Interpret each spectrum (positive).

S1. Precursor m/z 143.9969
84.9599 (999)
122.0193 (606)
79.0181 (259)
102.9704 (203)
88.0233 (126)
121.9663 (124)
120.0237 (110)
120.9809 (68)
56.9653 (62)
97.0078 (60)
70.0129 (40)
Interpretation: Reads as inorganic or metal-containing ion. This scan alone may not settle the call. RT = 3.5 min

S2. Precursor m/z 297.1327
111.0805 (999) = C7H11O+ (loss of C8H10O5)
81.0700 (264) = C6H9+
79.0544 (237) = C6H7+
97.0285 (135) = C5H5O2+
145.0649 (116) = C10H9O+ (loss of C5H12O5)
117.0699 (97) = C9H9+ (loss of C6H12O6)
95.0492 (88) = C6H7O+
163.0754 (82) = C10H11O2+ (loss of C5H10O4)
205.0857 (66) = C12H13O3+ (loss of C3H8O3)
159.0806 (56) = C11H11O+ (loss of C4H10O5)
131.0858 (47) = C10H11+ (loss of C5H10O6)
187.0755 (46) = C12H11O2+ (loss of C3H10O4)
Interpretation: Ion formula probably C15H21O6+. RT = 3.6 min

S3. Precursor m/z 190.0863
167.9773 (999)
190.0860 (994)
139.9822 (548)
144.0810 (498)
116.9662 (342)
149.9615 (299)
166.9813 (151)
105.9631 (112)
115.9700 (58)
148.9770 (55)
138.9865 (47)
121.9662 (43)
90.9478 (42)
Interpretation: Ion formula probably C11H12NO2+. Some main peaks are unassigned, so the spectrum may be mixed. RT = 3.6 min

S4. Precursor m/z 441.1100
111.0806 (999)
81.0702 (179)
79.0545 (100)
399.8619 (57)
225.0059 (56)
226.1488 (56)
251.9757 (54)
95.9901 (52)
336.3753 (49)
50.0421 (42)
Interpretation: Small ions: 111.0806 C7H11O+, 81.0702 C6H9+, 79.0545 C6H7+. Formula: undetermined. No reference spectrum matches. RT = 3.6 min

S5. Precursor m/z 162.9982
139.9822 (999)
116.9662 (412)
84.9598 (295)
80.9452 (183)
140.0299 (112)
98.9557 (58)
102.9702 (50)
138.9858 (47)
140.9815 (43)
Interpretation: Reads as inorganic or metal-containing ion. This scan alone may not settle the call. RT = 3.6 min

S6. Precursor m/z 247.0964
247.0965 (999) = precursor
175.0390 (227) = C10H7O3+ (loss of C4H8O)
124.0870 (213)
229.0863 (206) = C14H13O3+ (loss of H2O)
201.0542 (18) = C12H9O3+ (loss of C2H6O)
147.0797 (17) = C10H11O+ (loss of C4H4O3)
173.0602 (17) = C11H9O2+ (loss of C3H6O2)
237.9078 (16)
189.0554 (16) = C11H9O3+ (loss of C3H6O)
161.0961 (15) = C11H13O+ (loss of C3H2O3)
145.0642 (15) = C10H9O+ (loss of C4H6O3)
149.0602 (12) = C9H9O2+ (loss of C5H6O2)
229.1210 (10)
152.0475 (9)
84.9598 (9)
Interpretation: [M+H]+ of C14H14O4; best candidate, uncertain: Marmesin, CC(C)(O)C1Cc2cc3ccc(=O)oc3cc2O1. RT = 3.6 min.
Structure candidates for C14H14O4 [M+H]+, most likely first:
- Marmesin, CC(C)(O)C1Cc2cc3ccc(=O)oc3cc2O1 0.58
- Aegelinol, CC1(C)Oc2cc3oc(=O)ccc3cc2CC1O 0.07
- CC1(C)Oc2ccc3oc(=O)ccc3c2CC1O 0.03
- none of these 0.32

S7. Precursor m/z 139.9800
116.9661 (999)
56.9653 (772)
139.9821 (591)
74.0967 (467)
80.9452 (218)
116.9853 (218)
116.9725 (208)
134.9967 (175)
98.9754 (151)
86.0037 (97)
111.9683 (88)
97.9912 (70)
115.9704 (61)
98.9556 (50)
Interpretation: Reads as inorganic or metal-containing ion. RT = 3.7 min

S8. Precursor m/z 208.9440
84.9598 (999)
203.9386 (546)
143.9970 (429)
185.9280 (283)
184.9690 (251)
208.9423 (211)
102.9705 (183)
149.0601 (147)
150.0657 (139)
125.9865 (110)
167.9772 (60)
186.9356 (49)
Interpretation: Reads as inorganic or metal-containing ion. RT = 3.7 min

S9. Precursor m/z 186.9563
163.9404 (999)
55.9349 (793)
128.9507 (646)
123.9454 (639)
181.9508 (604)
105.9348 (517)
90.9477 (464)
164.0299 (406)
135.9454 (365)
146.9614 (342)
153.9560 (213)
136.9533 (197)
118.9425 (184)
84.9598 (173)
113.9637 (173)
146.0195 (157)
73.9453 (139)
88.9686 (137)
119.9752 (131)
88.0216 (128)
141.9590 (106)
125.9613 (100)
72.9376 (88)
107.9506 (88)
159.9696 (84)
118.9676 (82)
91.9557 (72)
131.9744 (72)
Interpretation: Reads as inorganic or metal-containing ion. RT = 3.7 min

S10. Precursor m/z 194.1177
194.1177 (999) = precursor
135.0441 (523) = C8H7O2+ (loss of C3H9N)
58.0656 (146) = C3H8N+ (loss of C8H8O2)
58.9609 (44)
170.9730 (26)
136.0480 (25)
107.0492 (24) = C7H7O+ (loss of C4H9NO)
Interpretation: [M]+ of C11H16NO2; best candidate, uncertain: (4-carboxyphenyl)methyl-trimethylazanium, C[N+](C)(C)Cc1ccc(C(=O)O)cc1. RT = 3.7 min.
Structure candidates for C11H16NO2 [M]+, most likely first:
- (4-carboxyphenyl)methyl-trimethylazanium, C[N+](C)(C)Cc1ccc(C(=O)O)cc1 0.56
- (3-carboxyphenyl)methyl-trimethylazanium, C[N+](C)(C)Cc1cccc(C(=O)O)c1 0.06
- none of these 0.38

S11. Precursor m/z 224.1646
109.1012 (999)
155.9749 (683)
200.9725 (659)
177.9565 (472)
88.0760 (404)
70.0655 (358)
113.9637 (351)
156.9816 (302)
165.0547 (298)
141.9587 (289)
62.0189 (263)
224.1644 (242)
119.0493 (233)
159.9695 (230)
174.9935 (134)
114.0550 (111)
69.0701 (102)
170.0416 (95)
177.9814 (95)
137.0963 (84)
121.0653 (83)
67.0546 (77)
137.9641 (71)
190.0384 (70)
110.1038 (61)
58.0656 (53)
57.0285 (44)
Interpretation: Ion formula probably C13H22NO2+. Some main peaks are unassigned, so the spectrum may be mixed. RT = 3.8 min

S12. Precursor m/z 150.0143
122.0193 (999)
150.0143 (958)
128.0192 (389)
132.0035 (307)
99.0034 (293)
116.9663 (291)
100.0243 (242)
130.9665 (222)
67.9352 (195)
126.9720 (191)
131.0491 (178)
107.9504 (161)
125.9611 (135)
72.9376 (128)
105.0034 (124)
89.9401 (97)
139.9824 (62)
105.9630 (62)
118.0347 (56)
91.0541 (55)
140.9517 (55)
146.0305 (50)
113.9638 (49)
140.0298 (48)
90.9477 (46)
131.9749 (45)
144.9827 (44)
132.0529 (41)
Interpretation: Mass differences fit H2O to 132.0035, CO to 122.0193. Formula: undetermined. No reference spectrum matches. RT = 3.8 min

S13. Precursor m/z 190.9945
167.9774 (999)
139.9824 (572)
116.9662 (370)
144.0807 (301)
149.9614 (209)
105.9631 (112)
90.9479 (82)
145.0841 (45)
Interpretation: Reads as inorganic or metal-containing ion. RT = 3.8 min

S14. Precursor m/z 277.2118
172.1333 (999) = C9H18NO2+ (loss of C4H11NO2)
72.0811 (750) = C4H10N+
132.1019 (580) = C6H14NO2+ (loss of C7H15NO2)
232.1543 (555) = C11H22NO4+ (loss of C2H7N)
213.9228 (344)
200.1279 (250) = C10H18NO3+ (loss of C3H11NO)
231.9337 (78)
183.9120 (48)
Interpretation: Ion formula probably C13H29N2O4+. RT = 3.8 min

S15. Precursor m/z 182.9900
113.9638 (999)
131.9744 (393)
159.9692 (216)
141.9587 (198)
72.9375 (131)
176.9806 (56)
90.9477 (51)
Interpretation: Reads as inorganic or metal-containing ion. RT = 3.8 min

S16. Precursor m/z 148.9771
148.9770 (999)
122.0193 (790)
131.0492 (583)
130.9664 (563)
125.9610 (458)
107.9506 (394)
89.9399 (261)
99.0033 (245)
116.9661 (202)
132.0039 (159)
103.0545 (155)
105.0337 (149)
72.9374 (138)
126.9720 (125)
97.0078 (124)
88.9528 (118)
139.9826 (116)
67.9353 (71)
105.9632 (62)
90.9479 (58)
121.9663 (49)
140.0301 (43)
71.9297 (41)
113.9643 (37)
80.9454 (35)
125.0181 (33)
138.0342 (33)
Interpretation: Reads as inorganic or metal-containing ion. RT = 3.8 min

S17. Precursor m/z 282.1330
203.0703 (999) = C12H11O3+ (loss of C2H9NO2)
107.0492 (867) = C7H7O+ (loss of C7H13NO4)
153.0549 (724) = C8H9O3+ (loss of C6H11NO2)
245.1186 (529)
133.0647 (504) = C9H9O+ (loss of C5H11NO4)
237.0762 (382) = C12H13O5+ (loss of C2H7N)
175.0758 (329) = C11H11O2+ (loss of C3H9NO3)
263.1282 (304)
147.0808 (286) = C10H11O+ (loss of C4H9NO4)
204.0740 (236)
246.1207 (150)
187.1123 (148) = C13H15O+ (loss of CH5NO4)
217.1239 (124)
171.1163 (111) = C13H15+ (loss of CH5NO5)
188.1160 (96)
218.1260 (95)
161.0962 (86) = C11H13O+ (loss of C3H7NO4)
227.1060 (80)
199.1122 (79)
69.0339 (77) = C4H5O+
189.1269 (72) = C13H17O+ (loss of CH3NO4)
134.0678 (69)
176.0787 (66)
100.0649 (62)
61.0631 (53)
Interpretation: Ion formula probably C14H20NO5+. This scan alone may not settle the call. RT = 3.9 min

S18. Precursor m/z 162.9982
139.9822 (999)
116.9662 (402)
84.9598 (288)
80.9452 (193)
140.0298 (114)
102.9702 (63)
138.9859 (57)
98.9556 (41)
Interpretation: Reads as inorganic or metal-containing ion. This scan alone may not settle the call. RT = 4.0 min

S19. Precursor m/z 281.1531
107.0492 (999) = C7H7O+ (loss of C12H14O)
203.0701 (822)
133.0648 (676) = C9H9O+ (loss of C10H12O)
245.1172 (497)
187.1120 (347) = C13H15O+ (loss of C6H6O)
147.0803 (305) = C10H11O+ (loss of C9H10O)
217.1227 (274) = C14H17O2+ (loss of C5H4)
175.0753 (250) = C11H11O2+ (loss of C8H10)
263.1279 (220)
112.0392 (186)
109.0649 (183) = C7H9O+ (loss of C12H12O)
161.0964 (161) = C11H13O+ (loss of C8H8O)
199.1115 (109) = C14H15O+ (loss of C5H6O)
189.1277 (89) = C13H17O+ (loss of C6H4O)
281.1526 (84) = precursor
204.0749 (79)
131.0856 (75) = C10H11+ (loss of C9H10O2)
171.1172 (50) = C13H15+ (loss of C6H6O2)
145.0653 (40) = C10H9O+ (loss of C9H12O)
Interpretation: Ion formula probably C19H21O2+. RT = 4.0 min

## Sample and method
Acquired on: Q-Exactive plus
Study design: Standard mixtures (NIH and NIST sets) were measured at several concentrations with different Q-Exactive LC-MS settings to develop the MassFuser tool. Blanks and a QC mix are included.
Run details: dose: concentration level 2; material: NIH standard mixture; method: MS1 resolution 35K, TOP4; run type: standard
Study: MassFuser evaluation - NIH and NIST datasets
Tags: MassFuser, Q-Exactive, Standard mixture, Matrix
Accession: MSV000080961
